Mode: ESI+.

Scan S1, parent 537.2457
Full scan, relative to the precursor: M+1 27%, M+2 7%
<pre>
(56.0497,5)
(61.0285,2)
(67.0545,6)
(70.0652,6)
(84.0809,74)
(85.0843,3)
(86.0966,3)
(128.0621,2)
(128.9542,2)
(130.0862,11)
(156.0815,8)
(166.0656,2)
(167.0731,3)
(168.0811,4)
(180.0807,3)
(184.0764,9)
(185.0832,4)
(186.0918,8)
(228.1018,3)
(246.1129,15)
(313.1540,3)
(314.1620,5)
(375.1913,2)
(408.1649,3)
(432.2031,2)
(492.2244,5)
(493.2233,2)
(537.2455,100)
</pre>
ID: Tentative formulas, best first: C26H37N2O10+ (93% of fragment height). If C26H37N2O10+: main product ions: 492.2244 C25H34NO9+, 408.1649 C20H26NO8+, 246.1129 C14H16NO3+, 186.0918 C12H12NO+, 184.0764 C12H10NO+, 168.0811 C12H10N+, 156.0815 C11H10N+, 130.0862 C6H12NO2+, 84.0809 C5H10N+, 70.0652 C4H8N+, 67.0545 C5H7+, 56.0497 C3H6N+. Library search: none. It comes off at 20.1 min. CE 53.

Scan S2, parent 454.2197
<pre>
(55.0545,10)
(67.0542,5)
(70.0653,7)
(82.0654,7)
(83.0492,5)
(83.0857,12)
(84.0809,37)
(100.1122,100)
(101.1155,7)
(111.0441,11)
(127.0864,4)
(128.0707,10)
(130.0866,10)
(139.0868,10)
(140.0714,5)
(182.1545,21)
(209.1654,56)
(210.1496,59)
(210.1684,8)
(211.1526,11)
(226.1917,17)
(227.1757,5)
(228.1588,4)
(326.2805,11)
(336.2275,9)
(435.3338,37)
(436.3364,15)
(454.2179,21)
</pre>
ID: By mass alone: 139.0868 C7H11N2O+, 130.0866 C6H12NO2+, 128.0707 C6H10NO2+, 111.0441 C6H7O2+, 100.1122 C6H14N+, 84.0809 C5H10N+, 83.0857 C6H11+, 83.0492 C5H7O+, 82.0654 C5H8N+, 70.0653 C4H8N+, 55.0545 C4H7+. Tentative formulas, best first: C21H32N3O8+ (75% of fragment height). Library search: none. The spectrum may be mixed. It comes off at 20.0 min. CE 53.

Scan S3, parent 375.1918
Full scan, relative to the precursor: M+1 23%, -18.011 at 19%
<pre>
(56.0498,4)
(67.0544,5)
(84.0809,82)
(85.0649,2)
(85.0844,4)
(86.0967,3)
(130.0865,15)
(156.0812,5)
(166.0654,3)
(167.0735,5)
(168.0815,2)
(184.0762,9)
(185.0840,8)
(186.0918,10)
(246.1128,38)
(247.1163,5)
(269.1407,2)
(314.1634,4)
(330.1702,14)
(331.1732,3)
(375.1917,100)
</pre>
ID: Tentative composition C20H27N2O5+. Confidence 0.51. It comes off at 20.1 min. CE 53.
Peak formulas, by exact mass: 56.0498 = C3H6N+ | 67.0544 = C5H7+ | 84.0809 = C5H10N+ | 130.0865 = C6H12NO2+ | 156.0812 = C11H10N+ | 184.0762 = C12H10NO+ | 186.0918 = C12H12NO+ | 246.1128 = C14H16NO3+ | 330.1702 = C19H24NO4+ | 375.1917 = precursor

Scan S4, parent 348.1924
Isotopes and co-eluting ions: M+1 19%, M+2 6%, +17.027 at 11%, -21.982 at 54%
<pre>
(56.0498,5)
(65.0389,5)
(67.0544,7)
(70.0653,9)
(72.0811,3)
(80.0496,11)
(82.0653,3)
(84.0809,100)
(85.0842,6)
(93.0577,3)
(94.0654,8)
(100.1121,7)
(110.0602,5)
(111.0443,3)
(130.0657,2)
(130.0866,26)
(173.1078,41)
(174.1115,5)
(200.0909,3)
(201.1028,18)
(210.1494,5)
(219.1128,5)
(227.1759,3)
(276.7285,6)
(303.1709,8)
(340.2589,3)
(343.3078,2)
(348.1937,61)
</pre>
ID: By mass alone: 173.1078 C11H13N2+, 130.0866 C6H12NO2+, 110.0602 C6H8NO+, 100.1121 C6H14N+, 94.0654 C6H8N+, 84.0809 C5H10N+, 80.0496 C5H6N+, 70.0653 C4H8N+, 67.0544 C5H7+. No formula scored well. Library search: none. It comes off at 20.1 min. CE 53.

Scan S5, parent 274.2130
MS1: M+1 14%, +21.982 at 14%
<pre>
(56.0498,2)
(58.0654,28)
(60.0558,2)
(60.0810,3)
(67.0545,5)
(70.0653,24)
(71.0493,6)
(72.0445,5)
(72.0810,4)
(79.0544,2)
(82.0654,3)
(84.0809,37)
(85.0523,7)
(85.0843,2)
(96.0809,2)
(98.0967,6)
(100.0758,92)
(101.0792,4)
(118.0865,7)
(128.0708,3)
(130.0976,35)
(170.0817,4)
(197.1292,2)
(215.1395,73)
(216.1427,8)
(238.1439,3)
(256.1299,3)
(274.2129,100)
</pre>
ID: Tentative composition C13H28N3O3+. Confidence 0.57. It comes off at 20.1 min. CE 53.
Peak formulas, by exact mass: 58.0654 = C3H8N+ | 67.0545 = C5H7+ | 70.0653 = C4H8N+ | 71.0493 = C4H7O+ | 72.0445 = C3H6NO+ | 72.0810 = C4H10N+ | 84.0809 = C5H10N+ | 98.0967 = C6H12N+ | 100.0758 = C5H10NO+ | 118.0865 = C5H12NO2+ | 130.0976 = C5H12N3O+ | 215.1395 = C10H19N2O3+ | 274.2129 = precursor

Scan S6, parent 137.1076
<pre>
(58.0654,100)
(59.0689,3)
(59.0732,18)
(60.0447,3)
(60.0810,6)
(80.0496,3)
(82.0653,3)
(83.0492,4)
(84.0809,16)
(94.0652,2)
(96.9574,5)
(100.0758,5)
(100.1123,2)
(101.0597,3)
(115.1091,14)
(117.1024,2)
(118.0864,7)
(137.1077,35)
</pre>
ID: By mass alone: 84.0809 C5H10N+, 58.0654 C3H8N+. No formula scored well. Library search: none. The spectrum may be mixed. It comes off at 20.1 min. CE 53.

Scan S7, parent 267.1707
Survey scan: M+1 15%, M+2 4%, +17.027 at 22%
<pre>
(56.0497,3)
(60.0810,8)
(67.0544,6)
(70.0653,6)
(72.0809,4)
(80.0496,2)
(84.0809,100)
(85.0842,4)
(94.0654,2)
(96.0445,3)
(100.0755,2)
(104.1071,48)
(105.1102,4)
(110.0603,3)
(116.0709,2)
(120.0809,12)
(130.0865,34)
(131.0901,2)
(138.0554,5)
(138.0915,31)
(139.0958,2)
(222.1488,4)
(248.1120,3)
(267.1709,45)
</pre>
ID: C14H23N2O3+; most likely C14H22N2O3 as [M+H]+. No structure assigned. Likely class: Carboxylic acids and derivatives. Confidence 0.77. It comes off at 20.1 min. CE 53.
Peak formulas, by exact mass: 60.0810 = C3H10N+ | 67.0544 = C5H7+ | 70.0653 = C4H8N+ | 72.0809 = C4H10N+ | 84.0809 = C5H10N+ | 104.1071 = C5H14NO+ | 120.0809 = C8H10N+ | 130.0865 = C6H12NO2+ | 138.0554 = C7H8NO2+ | 138.0915 = C8H12NO+ | 222.1488 = C13H20NO2+ | 267.1709 = precursor

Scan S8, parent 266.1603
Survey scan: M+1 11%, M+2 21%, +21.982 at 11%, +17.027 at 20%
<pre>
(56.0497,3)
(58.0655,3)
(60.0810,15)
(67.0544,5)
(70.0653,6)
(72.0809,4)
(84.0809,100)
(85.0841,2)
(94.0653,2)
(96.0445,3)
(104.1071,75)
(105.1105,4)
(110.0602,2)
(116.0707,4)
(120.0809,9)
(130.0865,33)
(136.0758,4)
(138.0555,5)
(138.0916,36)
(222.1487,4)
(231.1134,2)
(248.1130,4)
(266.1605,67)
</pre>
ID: Tentative composition C11H24NO6+. Confidence 0.85. It comes off at 20.1 min. CE 53.
Peak formulas, by exact mass: 60.0810 = C3H10N+ | 67.0544 = C5H7+ | 70.0653 = C4H8N+ | 84.0809 = C5H10N+ | 104.1071 = C5H14NO+ | 120.0809 = C8H10N+ | 130.0865 = C6H12NO2+ | 138.0555 = C7H8NO2+ | 138.0916 = C8H12NO+ | 266.1605 = precursor
Structure candidates for C11H23NO6 [M+H]+, most likely first: 5-aminopentyl beta-mannopyranoside, NCCCCCOC1OC(CO)C(O)C(O)C1O: 15% | CN(C)CCCOC1OC(C(O)CO)C(O)C1O: 8% | 6-[3-(dimethylamino)propoxymethyl]oxane-2,3,4,5-tetrol, CN(C)CCCOCC1OC(O)C(O)C(O)C1O: 4% | other: 73%

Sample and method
Organism listed for the study: Mus musculus
MS platform: Thermo Q Exactive Orbitrap
Preparation in this study: Stool homogenized in 50% acetonitrile, extracted with cold methanol containing labelled internal standards; 10 uL injected on HILIC (ZIC-pHILIC) LC-MS, Q Exactive Orbitrap, full scan with polarity switching, 85-1275 m/z; IDEOM processing.
Study design: Germ-free NOD mice were colonized with stool microbiota from human trial participants who did or did not respond to short-chain fatty acid biotherapy. Stool metabolomes of the pups were compared between mice receiving responder and non-responder microbiota.
This injection: material: Feces; chromatography: HILIC; Merck SeQuant ZIC-pHILIC (150 x 2.1mm,5um)
Title: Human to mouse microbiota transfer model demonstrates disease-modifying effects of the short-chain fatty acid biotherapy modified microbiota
